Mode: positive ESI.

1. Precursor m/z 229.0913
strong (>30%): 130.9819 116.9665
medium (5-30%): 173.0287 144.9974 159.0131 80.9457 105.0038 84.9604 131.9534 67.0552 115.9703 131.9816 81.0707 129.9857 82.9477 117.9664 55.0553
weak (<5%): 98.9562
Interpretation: Precursor loses C4H8 to 173.0287. Fragments with one fitting formula: 81.0707 C6H9+, 67.0552 C5H7+. Elutes at 3.7 min.

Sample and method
Species: Desmonostoc muscorum
Instrument: Q Exactive Focus
Preparation in this study: SPE fractionation with n-hexane, ethyl acetate and methanol; analysed on a Q Exactive Focus.
Study design: Solid-phase extraction fractions of increasing polarity (n-hexane, ethyl acetate, methanol) from the cyanobacterium Desmonostoc muscorum LEGE 12446 were analysed by LC-MS/MS for natural products.
This injection: strain: LEGE 12446; material: cyanobacterial biomass extract; method: Q Exactive Focus
Study: Desmonostoc muscorum LEGE 12446
MassIVE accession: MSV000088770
